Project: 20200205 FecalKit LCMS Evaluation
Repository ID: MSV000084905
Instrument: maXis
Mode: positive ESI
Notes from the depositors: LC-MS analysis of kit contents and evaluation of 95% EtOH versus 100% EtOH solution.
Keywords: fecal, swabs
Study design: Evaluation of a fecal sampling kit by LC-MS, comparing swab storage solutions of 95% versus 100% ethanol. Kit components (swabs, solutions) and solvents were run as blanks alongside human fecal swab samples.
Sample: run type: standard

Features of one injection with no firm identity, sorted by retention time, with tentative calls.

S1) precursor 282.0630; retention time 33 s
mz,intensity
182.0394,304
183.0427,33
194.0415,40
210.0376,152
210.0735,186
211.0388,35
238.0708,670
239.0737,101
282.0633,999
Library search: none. Ranked ion formulas (unconfirmed): C13H16NO2S2+ (41% of fragment height). Precursor loses CO2 to 238.0708.

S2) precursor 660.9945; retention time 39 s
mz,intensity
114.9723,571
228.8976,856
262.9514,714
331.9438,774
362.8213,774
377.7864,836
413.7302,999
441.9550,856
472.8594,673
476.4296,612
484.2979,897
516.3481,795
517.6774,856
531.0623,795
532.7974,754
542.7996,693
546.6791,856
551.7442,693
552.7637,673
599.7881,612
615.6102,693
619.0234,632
Likely inorganic or metal-containing ion. Estimated probability 0.65.

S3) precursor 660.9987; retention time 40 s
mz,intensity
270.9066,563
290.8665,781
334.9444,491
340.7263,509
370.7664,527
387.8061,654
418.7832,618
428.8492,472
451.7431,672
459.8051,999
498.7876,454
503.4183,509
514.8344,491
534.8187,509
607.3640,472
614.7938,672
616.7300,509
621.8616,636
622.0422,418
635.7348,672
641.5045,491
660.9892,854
Likely inorganic or metal-containing ion. Estimated probability 0.65.

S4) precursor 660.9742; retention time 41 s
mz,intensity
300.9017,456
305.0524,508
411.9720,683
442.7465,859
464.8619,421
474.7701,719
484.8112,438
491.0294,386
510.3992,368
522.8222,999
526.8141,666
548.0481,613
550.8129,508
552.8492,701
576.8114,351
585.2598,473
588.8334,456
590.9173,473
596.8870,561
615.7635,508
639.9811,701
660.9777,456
Likely inorganic or metal-containing ion. Estimated probability 0.65.

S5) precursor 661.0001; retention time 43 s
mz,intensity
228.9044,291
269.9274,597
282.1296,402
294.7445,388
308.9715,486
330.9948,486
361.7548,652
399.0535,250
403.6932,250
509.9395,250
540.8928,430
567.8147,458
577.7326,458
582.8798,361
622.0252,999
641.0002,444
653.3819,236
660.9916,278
Likely inorganic or metal-containing ion. Estimated probability 0.65.

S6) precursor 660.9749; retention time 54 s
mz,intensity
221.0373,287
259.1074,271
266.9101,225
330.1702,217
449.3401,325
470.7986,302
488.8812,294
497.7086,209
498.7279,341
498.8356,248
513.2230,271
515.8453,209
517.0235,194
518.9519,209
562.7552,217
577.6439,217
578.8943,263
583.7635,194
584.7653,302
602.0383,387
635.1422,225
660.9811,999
Likely inorganic or metal-containing ion. Estimated probability 0.65.

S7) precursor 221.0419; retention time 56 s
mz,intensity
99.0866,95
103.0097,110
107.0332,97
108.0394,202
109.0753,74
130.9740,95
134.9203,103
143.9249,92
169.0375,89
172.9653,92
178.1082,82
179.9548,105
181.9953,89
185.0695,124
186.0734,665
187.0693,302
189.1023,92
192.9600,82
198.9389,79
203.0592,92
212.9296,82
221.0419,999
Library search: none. No formula scored well.

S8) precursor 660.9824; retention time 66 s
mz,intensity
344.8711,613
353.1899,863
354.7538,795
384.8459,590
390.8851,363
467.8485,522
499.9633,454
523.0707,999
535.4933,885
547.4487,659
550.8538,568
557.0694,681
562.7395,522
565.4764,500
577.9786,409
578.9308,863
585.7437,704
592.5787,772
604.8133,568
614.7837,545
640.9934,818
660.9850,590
Likely inorganic or metal-containing ion. Estimated probability 0.65.

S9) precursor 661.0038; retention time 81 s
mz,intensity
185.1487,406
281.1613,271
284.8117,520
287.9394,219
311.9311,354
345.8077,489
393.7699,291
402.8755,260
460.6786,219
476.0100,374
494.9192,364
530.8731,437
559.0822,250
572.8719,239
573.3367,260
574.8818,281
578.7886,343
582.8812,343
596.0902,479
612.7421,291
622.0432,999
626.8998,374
Likely inorganic or metal-containing ion. Estimated probability 0.65.

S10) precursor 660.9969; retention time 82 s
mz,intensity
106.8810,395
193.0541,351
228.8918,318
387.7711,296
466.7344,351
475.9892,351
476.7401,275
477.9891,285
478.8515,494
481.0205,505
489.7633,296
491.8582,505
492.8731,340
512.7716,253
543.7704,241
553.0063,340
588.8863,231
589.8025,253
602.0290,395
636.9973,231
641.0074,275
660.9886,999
Likely inorganic or metal-containing ion. Estimated probability 0.65.

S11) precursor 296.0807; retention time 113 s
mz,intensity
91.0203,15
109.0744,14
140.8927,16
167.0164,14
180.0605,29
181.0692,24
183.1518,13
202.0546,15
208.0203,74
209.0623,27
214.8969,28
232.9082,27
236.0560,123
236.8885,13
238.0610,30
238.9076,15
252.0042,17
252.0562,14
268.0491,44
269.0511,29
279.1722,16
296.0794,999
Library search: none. No formula scored well. Precursor loses C2H4 to 268.0491.

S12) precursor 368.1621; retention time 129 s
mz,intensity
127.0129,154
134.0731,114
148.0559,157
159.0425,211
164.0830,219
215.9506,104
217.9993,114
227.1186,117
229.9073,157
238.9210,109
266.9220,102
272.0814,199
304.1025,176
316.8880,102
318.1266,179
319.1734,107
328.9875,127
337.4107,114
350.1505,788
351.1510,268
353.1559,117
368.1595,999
C20H22N3O4+; most likely C20H21N3O4 as [M+H]+. No structure assigned.

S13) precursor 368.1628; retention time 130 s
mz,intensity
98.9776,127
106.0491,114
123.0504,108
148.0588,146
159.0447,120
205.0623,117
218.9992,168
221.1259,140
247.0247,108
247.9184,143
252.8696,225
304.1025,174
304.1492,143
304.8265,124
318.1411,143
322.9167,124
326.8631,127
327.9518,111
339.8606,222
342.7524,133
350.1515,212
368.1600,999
Composition C20H22N3O4+; not identified further. This scan alone may not settle the call. Some main peaks are unassigned, so the spectrum may be mixed.

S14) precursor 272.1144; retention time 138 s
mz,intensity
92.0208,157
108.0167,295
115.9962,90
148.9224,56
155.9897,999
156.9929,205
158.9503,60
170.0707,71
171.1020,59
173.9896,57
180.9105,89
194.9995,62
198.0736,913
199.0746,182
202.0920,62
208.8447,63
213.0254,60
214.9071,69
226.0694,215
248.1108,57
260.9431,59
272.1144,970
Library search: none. No formula scored well.

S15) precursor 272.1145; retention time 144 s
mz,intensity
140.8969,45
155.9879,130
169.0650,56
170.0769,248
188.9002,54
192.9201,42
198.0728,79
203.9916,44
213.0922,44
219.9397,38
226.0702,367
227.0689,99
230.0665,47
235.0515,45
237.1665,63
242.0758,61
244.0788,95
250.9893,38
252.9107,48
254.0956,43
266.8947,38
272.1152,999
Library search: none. No formula scored well. Precursor loses C3H6 to 230.0665, C2H6O to 226.0702.
